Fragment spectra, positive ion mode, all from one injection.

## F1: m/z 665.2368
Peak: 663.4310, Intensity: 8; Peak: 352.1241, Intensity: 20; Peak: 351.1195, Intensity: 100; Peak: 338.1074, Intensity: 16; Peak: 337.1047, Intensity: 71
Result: Ranked ion formulas (unconfirmed): C37H38NaO10+, score 0.20. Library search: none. Eluted at 6.3 min.

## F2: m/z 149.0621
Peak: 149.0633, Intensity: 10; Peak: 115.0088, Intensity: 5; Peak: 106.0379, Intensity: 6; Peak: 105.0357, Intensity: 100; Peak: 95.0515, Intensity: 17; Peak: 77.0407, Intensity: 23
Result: Ranked ion formulas (unconfirmed): C6H13O2S+, score 0.16. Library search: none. Eluted at 4.3 min.

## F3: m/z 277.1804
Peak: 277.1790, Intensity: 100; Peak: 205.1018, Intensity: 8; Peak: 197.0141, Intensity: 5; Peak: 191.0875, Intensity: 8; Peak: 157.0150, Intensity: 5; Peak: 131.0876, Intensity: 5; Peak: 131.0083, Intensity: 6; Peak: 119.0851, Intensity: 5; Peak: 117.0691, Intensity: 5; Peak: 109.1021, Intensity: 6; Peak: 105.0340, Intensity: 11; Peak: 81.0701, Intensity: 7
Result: Tentative composition C17H25O3+. Eluted at 5.2 min.

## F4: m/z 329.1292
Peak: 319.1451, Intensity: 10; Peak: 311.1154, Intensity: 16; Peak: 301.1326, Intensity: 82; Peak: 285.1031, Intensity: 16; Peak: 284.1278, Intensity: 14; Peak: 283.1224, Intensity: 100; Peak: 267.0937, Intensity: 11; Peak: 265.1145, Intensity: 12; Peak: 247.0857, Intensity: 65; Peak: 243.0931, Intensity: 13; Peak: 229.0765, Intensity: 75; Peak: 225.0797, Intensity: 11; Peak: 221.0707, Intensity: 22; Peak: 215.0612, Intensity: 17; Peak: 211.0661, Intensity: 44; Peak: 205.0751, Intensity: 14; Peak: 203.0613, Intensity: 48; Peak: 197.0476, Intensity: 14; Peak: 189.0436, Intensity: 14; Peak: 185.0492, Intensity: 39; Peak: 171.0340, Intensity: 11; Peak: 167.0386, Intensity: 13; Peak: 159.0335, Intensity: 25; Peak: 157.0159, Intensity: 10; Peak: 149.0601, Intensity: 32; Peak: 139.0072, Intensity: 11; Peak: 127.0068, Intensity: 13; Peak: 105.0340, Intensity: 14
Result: Reads as metal adduct ion. (p = 0.79). Eluted at 3.4 min.

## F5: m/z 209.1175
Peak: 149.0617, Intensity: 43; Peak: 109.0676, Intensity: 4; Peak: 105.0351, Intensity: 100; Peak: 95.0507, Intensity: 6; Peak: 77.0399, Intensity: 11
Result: Tentative composition C12H17O3+. The call may need more than this one scan. Much of the strong signal is not assigned to this ion. Eluted at 4.0 min.

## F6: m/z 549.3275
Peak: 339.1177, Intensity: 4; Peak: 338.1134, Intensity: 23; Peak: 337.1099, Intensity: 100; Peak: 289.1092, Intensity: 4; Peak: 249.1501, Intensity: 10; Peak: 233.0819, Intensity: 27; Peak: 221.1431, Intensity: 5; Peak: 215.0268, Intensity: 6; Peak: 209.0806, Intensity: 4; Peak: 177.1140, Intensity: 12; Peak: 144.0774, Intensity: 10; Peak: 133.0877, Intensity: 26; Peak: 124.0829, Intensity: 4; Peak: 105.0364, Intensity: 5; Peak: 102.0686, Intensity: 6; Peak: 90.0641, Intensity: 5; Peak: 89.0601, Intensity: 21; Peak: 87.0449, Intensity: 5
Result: Small ions: 89.0601 C4H9O2+, 87.0449 C4H7O2+. Commonly read as 89.0601 (polyethylene glycol unit), though other structures fit. No confident formula. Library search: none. Eluted at 4.0 min.

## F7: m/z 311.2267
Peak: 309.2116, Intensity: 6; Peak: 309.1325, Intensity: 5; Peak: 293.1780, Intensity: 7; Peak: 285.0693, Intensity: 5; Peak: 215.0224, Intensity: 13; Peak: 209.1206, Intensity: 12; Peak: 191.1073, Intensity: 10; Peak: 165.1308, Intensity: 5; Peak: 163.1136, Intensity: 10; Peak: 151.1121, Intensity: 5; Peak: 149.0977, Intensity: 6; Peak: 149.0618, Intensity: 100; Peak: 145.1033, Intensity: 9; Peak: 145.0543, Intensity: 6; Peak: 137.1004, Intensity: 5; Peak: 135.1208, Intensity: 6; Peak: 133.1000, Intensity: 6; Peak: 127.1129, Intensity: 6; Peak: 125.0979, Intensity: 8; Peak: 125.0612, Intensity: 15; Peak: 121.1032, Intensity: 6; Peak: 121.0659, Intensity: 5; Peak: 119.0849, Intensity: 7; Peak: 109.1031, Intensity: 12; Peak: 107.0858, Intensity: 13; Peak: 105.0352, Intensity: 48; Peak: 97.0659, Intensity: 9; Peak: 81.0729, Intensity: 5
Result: Small ions: 107.0858 C8H11+. No confident formula. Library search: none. Eluted at 4.4 min.

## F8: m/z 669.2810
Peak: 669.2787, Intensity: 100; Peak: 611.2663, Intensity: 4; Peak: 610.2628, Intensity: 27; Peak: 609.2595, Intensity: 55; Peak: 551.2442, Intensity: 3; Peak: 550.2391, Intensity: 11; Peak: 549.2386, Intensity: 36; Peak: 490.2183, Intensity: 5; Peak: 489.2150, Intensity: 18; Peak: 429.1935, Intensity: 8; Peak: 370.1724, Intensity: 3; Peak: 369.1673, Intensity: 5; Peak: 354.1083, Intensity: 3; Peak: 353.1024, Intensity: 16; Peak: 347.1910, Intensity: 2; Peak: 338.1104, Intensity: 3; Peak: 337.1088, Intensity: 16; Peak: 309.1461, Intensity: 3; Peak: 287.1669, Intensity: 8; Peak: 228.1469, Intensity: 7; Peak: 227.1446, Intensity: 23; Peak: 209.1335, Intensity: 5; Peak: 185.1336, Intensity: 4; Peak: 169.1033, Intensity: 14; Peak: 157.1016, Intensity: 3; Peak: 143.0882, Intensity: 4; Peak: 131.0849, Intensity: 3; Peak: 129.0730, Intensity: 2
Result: Neutral losses: C2H4O2 to 609.2595, C6H12O6 to 489.2150. Small ions: 131.0849 C10H11+. No confident formula. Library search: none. Eluted at 5.2 min.

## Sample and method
Source: Homo sapiens
MS platform: maXis
Method: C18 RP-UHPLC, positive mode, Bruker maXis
Material: infant stool
Clinical group: preterm infant
Study: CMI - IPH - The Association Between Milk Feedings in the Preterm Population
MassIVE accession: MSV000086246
